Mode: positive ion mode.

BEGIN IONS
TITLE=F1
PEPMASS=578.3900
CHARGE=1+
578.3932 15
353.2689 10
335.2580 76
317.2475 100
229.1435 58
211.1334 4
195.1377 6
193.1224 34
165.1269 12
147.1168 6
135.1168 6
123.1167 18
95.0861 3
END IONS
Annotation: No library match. Formula: undetermined. Low-mass fragments fit 147.1168 C11H15+, 135.1168 C10H15+, 123.1167 C9H15+. tR 348 s.

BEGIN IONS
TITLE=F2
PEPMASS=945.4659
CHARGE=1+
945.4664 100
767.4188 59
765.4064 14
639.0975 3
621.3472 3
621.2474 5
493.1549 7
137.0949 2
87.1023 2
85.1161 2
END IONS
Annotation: Likely formula C44H74O20 ([M+Na]+, ion C44H74NaO20+). Class: Prenol lipids. (p = 0.82). tR 349 s.
Peaks: 137.0949: C7H14NaO+ | 765.4064: C38H62NaO14+ | 767.4188: C38H64NaO14+ | 945.4664: C44H74NaO20+ precursor

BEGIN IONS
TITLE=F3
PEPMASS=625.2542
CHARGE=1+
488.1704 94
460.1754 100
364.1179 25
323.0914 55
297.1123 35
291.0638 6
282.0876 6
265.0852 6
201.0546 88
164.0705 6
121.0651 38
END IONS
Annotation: Tentatively Cannabisin D, COc1cc(C2c3cc(O)c(OC)cc3C=C(C(=O)NCCc3ccc(O)cc3)C2C(=O)NCCc2ccc(O)cc2)ccc1O or a related isomer (C36H36N2O8, [M+H]+). (p = 0.52). tR 349 s.
Structure candidates for C36H36N2O8 [M+H]+, most likely first: Cannabisin D, COc1cc(C2c3cc(O)c(OC)cc3C=C(C(=O)NCCc3ccc(O)cc3)C2C(=O)NCCc2ccc(O)cc2)ccc1O (32%) | COc1cc(C2c3cc(O)c(OC)cc3C(=CC(=O)NCCc3ccc(O)cc3)C2C(=O)NCCc2ccc(O)cc2)ccc1O (8%) | Grossamide or its isomer, COc1cc(C2Oc3c(OC)cc(C=CC(=O)NCCc4ccc(O)cc4)cc3C2C(=O)NCCc2ccc(O)cc2)ccc1O (6%) | Heliotropamide, COc1cc(C=C2C(=O)N(CCc3ccc(O)cc3)C(c3ccc(O)c(OC)c3)C2C(=O)NCCc2ccc(O)cc2)ccc1O (3%) | COc1cc(C=C(C(=O)NCCc2ccc(O)cc2)C(=Cc2ccc(O)c(OC)c2)C(=O)NCCc2ccc(O)cc2)ccc1O (3%) | something else (48%)
Peaks: 121.0651: C8H9O+ | 164.0705: C9H10NO2+ | 201.0546: C12H9O3+ | 297.1123: C18H17O4+ | 323.0914: C19H15O5+ | 364.1179: C21H18NO5+ | 460.1754: C27H26NO6+ | 488.1704: C28H26NO7+

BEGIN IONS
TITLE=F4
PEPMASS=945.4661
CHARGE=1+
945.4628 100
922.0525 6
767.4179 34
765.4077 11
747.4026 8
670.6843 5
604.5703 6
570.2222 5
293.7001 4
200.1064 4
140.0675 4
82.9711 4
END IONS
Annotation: Ion formula probably C44H74NaO20+. A better scan would help confirm this. tR 350 s.

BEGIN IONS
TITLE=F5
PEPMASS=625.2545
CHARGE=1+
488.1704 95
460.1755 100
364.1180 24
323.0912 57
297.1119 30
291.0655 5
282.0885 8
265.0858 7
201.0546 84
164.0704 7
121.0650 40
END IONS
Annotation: Tentatively Cannabisin D, COc1cc(C2c3cc(O)c(OC)cc3C=C(C(=O)NCCc3ccc(O)cc3)C2C(=O)NCCc2ccc(O)cc2)ccc1O or a related isomer (C36H36N2O8, [M+H]+). (p = 0.52). tR 351 s.
Structure candidates for C36H36N2O8 [M+H]+, most likely first: Cannabisin D, COc1cc(C2c3cc(O)c(OC)cc3C=C(C(=O)NCCc3ccc(O)cc3)C2C(=O)NCCc2ccc(O)cc2)ccc1O (32%) | COc1cc(C2c3cc(O)c(OC)cc3C(=CC(=O)NCCc3ccc(O)cc3)C2C(=O)NCCc2ccc(O)cc2)ccc1O (8%) | Grossamide or its isomer, COc1cc(C2Oc3c(OC)cc(C=CC(=O)NCCc4ccc(O)cc4)cc3C2C(=O)NCCc2ccc(O)cc2)ccc1O (6%) | Heliotropamide, COc1cc(C=C2C(=O)N(CCc3ccc(O)cc3)C(c3ccc(O)c(OC)c3)C2C(=O)NCCc2ccc(O)cc2)ccc1O (3%) | COc1cc(C=C(C(=O)NCCc2ccc(O)cc2)C(=Cc2ccc(O)c(OC)c2)C(=O)NCCc2ccc(O)cc2)ccc1O (3%) | something else (48%)
Peaks: 121.0650: C8H9O+ | 164.0704: C9H10NO2+ | 201.0546: C12H9O3+ | 265.0858: C17H13O3+ | 291.0655: C18H11O4+ | 297.1119: C18H17O4+ | 323.0912: C19H15O5+ | 364.1180: C21H18NO5+ | 460.1755: C27H26NO6+ | 488.1704: C28H26NO7+

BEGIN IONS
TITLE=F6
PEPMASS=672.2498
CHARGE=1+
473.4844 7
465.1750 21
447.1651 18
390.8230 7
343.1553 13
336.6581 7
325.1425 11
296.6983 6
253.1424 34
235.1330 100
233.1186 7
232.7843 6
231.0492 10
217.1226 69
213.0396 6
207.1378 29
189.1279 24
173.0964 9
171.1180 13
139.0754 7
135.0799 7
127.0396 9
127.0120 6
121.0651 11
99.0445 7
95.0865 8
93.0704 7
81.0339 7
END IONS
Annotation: Likely formula C30H38O16 ([M+NH4]+, ion C30H42NO16+). (p = 0.72). tR 352 s.
Peaks: 81.0339: C5H5O+ | 93.0704: C7H9+ | 95.0865: C7H11+ | 99.0445: C5H7O2+ | 121.0651: C8H9O+ | 127.0396: C6H7O3+ | 135.0799: C9H11O+ | 139.0754: C8H11O2+ | 171.1180: C13H15+ | 173.0964: C12H13O+ | 189.1279: C13H17O+ | 207.1378: C13H19O2+ | 213.0396: C9H9O6+ | 217.1226: C14H17O2+ | 235.1330: C14H19O3+ | 343.1553: C20H23O5+ | 447.1651: C23H27O9+ | 465.1750: C23H29O10+

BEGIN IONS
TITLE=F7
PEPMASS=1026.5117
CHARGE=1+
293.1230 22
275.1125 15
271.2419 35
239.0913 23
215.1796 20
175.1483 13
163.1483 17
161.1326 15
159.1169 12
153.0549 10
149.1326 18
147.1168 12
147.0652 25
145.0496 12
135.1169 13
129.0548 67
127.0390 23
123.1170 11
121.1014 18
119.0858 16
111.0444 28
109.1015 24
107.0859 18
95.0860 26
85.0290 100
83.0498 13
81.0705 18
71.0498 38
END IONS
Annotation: Tentatively C=CC(C)(CCC=C(C)CCC=C(C)CCC=C(C)COC1OC(COC(=O)CC(=O)O)C(OC2OC(C)C(O)C(O)C2O)C(O)C1O)OC1OC(CO)C(OC2OC(C)C(O)C(O)C2O)C(O)C1O or a related isomer (C47H76O23, [M+NH4]+). Class: Prenol lipids. (p = 0.52). tR 353 s.
Structure candidates for C47H76O23 [M+NH4]+, most likely first: C=CC(C)(CCC=C(C)CCC=C(C)CCC=C(C)COC1OC(COC(=O)CC(=O)O)C(OC2OC(C)C(O)C(O)C2O)C(O)C1O)OC1OC(CO)C(OC2OC(C)C(O)C(O)C2O)C(O)C1O (40%) | Nicotianoside IV, C=CC(C)(CCC=C(C)CCC=C(C)CCC=C(C)COC1OC(CO)C(OC2OC(C)C(O)C(O)C2O)C(O)C1O)OC1OC(COC(=O)CC(=O)O)C(OC2OC(C)C(O)C(O)C2O)C(O)C1O (14%) | something else (46%)
Peaks: 71.0498: C4H7O+ | 81.0705: C6H9+ | 83.0498: C5H7O+ | 85.0290: C4H5O2+ | 95.0860: C7H11+ | 107.0859: C8H11+ | 109.1015: C8H13+ | 111.0444: C6H7O2+ | 119.0858: C9H11+ | 121.1014: C9H13+ | 123.1170: C9H15+ | 127.0390: C6H7O3+ | 129.0548: C6H9O3+ | 135.1169: C10H15+ | 145.0496: C6H9O4+ | 147.0652: C6H11O4+ | 147.1168: C11H15+ | 149.1326: C11H17+ | 153.0549: C8H9O3+ | 159.1169: C12H15+ | 161.1326: C12H17+ | 163.1483: C12H19+ | 175.1483: C13H19+ | 215.1796: C16H23+ | 239.0913: C12H15O5+ | 271.2419: C20H31+ | 275.1125: C12H19O7+ | 293.1230: C12H21O8+

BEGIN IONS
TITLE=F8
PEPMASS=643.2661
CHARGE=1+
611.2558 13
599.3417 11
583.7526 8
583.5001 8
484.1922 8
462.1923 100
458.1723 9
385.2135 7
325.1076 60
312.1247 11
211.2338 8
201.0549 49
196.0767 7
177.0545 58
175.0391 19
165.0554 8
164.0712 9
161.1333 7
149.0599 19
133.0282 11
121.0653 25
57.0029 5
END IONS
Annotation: Tentatively Cannabisin E, COc1cc(C(O)C(Oc2ccc(C=CC(=O)NCCc3ccc(O)cc3)cc2OC)C(=O)NCCc2ccc(O)cc2)ccc1O (C36H38N2O9, [M+H]+). (p = 0.58). tR 353 s.
Structure candidates for C36H38N2O9 [M+H]+, most likely first: Cannabisin E, COc1cc(C(O)C(Oc2ccc(C=CC(=O)NCCc3ccc(O)cc3)cc2OC)C(=O)NCCc2ccc(O)cc2)ccc1O (58%) | COc1cc(C=CC(=O)NCCc2ccc(O)cc2)cc(OC(C(=O)NCCc2ccc(O)cc2)C(O)c2ccc(O)c(OC)c2)c1 (11%) | something else (31%)
Peaks: 121.0653: C8H9O+ | 133.0282: C8H5O2+ | 149.0599: C9H9O2+ | 161.1333: C12H17+ | 164.0712: C9H10NO2+ | 165.0554: C9H9O3+ | 175.0391: C10H7O3+ | 177.0545: C10H9O3+ | 196.0767: C13H10NO+ | 201.0549: C12H9O3+ | 325.1076: C19H17O5+ | 385.2135: C22H29N2O4+ | 462.1923: C27H28NO6+ | 484.1922: C33H26NO3+

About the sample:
Study organism: Viridiplantae
Instrument: Orbitrap Fusion
Study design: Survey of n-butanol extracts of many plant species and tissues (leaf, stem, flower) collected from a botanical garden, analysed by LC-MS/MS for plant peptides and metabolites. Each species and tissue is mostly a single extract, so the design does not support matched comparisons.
Setting: botanical garden, adult live plants
Data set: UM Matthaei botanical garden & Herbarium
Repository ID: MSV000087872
